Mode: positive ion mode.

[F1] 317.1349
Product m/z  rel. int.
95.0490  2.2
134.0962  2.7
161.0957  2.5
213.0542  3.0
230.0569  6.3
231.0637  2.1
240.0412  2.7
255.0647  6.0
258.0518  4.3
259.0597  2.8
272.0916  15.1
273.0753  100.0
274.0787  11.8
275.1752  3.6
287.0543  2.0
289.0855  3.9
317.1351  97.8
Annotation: Reads as calcium adduct ion (CaC10H26N2O5Na+). Confidence 0.56. It comes off at 4.2 min.

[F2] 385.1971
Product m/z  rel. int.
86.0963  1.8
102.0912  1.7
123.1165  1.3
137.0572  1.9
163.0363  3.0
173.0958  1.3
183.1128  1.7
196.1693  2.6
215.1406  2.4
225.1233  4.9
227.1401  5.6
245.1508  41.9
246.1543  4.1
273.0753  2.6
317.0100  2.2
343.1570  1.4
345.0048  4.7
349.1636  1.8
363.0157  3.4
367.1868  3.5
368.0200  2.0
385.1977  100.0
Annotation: Best ion formula, uncertain: C21H30NaO5+. Confidence 0.63. It comes off at 4.2 min.
Peak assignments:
137.0572 C6H10NaO2+
163.0363 C7H8NaO3+
215.1406 C13H20NaO+
227.1401 C14H20NaO+
245.1508 C14H22NaO2+
367.1868 C21H28NaO4+
385.1977 C21H30NaO5+ precursor

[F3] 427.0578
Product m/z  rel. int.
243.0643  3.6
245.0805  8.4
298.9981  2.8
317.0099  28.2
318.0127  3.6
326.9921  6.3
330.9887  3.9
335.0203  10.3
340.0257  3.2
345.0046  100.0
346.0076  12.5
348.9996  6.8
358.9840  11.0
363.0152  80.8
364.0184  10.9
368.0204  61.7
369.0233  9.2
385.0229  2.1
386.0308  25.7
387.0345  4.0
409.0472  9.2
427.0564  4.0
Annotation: Best ion formula, uncertain: C20H15N2O7S+. This ion alone may not settle the call. Confidence 0.52. It comes off at 4.2 min.
Peak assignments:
317.0099 C15H9O6S+
335.0203 C15H11O7S+
345.0046 C16H9O7S+
368.0204 C18H10NO6S+
386.0308 C18H12NO7S+
409.0472 C20H13N2O6S+
427.0564 C20H15N2O7S+ precursor

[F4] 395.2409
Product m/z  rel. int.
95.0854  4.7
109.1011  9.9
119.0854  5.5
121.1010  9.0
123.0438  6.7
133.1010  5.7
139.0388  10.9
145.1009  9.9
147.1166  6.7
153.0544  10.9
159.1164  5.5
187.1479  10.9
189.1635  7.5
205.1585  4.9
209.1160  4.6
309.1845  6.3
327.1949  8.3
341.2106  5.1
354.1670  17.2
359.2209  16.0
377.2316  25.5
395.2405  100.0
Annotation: Best ion formula, uncertain: C22H35O6+. A better scan would help confirm this. Confidence 0.76. It comes off at 4.2 min.
Peak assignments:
95.0854 C7H11+
109.1011 C8H13+
119.0854 C9H11+
123.0438 C7H7O2+
133.1010 C10H13+
139.0388 C7H7O3+
145.1009 C11H13+
147.1166 C11H15+
153.0544 C8H9O3+
159.1164 C12H15+
187.1479 C14H19+
189.1635 C14H21+
205.1585 C14H21O+
209.1160 C12H17O3+
309.1845 C21H25O2+
327.1949 C21H27O3+
341.2106 C22H29O3+
359.2209 C22H31O4+
377.2316 C22H33O5+
395.2405 C22H35O6+ precursor

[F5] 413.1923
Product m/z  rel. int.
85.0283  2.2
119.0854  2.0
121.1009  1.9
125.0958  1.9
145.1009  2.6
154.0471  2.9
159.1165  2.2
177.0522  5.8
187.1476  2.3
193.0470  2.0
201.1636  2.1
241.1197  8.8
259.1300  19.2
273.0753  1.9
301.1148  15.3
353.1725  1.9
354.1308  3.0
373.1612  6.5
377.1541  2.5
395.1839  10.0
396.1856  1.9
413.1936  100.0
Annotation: C22H30NaO6+; most likely C22H30O6 as [M+Na]+. No structure assigned. Confidence 0.90. It comes off at 4.2 min.
Peak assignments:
85.0283 C4H5O2+
119.0854 C9H11+
125.0958 C8H13O+
145.1009 C11H13+
159.1165 C12H15+
177.0522 C8H10NaO3+
187.1476 C14H19+
193.0470 C8H10NaO4+
201.1636 C15H21+
241.1197 C14H18NaO2+
259.1300 C14H20NaO3+
273.0753 C15H13O5+
353.1725 C20H26NaO4+
373.1612 C19H26NaO6+
413.1936 C22H30NaO6+ precursor

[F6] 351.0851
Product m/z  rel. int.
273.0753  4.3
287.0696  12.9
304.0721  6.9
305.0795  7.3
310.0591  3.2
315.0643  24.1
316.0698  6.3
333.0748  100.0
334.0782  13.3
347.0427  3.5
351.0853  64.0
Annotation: C20H15O6+; most likely C20H14O6 as [M+H]+. No structure assigned. Confidence 0.88. It comes off at 4.2 min.
Chance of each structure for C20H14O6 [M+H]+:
0.23 4,7,8,9,10-pentahydroxy-8,9-dihydro-7H-perylen-3-one, O=C1C=Cc2c3ccc(O)c4c3c(c3ccc(O)c1c23)C(O)C(O)C4O
0.20 Stemphyltoxin II, O=C1CCC2(O)c3c(ccc(O)c31)-c1ccc(O)c3c1C2C1OC1C3=O
0.16 Alteichin, O=C1CC(O)C2c3c(ccc(O)c31)-c1ccc(O)c3c1C2(O)C=CC3=O
0.41 not listed
Peak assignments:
287.0696 C19H11O3+
305.0795 C19H13O4+
315.0643 C20H11O4+
333.0748 C20H13O5+
351.0853 C20H15O6+ precursor

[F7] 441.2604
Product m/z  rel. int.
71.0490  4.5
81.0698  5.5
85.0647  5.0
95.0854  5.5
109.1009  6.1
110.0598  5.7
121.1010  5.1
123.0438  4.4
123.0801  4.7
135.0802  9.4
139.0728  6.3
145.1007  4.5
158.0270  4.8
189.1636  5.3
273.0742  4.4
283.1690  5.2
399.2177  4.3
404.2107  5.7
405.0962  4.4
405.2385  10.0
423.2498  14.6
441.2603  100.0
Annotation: Best ion formula, uncertain: C25H38NaO5+. Confidence 0.72. It comes off at 4.2 min.
Peak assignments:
71.0490 C4H7O+
81.0698 C6H9+
85.0647 C5H9O+
95.0854 C7H11+
109.1009 C8H13+
123.0438 C7H7O2+
123.0801 C8H11O+
135.0802 C9H11O+
139.0728 C6H12NaO2+
145.1007 C11H13+
189.1636 C14H21+
283.1690 C19H23O2+
423.2498 C25H36NaO4+
441.2603 C25H38NaO5+ precursor

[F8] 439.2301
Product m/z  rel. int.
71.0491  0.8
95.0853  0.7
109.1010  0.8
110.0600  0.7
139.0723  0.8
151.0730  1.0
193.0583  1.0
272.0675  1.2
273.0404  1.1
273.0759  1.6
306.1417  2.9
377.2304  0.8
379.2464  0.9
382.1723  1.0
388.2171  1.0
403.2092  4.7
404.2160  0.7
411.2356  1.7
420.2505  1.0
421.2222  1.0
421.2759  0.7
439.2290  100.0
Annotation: Losses from the precursor: CO to 411.2356, 2 H2O to 403.2092. Fragments with one fitting formula: 110.0600 C6H8NO+, 109.1010 C8H13+, 95.0853 C7H11+, 71.0491 C4H7O+. It comes off at 4.2 min.

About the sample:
Organism: Alternaria
Mass spectrometer: Q Exactive
Study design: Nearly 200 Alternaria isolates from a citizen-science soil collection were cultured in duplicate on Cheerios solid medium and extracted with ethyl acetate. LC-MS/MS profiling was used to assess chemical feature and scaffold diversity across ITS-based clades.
Extract: ethyl acetate
Method: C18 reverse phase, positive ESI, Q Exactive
Time: 3 weeks
Material: fungal culture extract
Study: Chemical and Genetic Fungal Diversity
Accession: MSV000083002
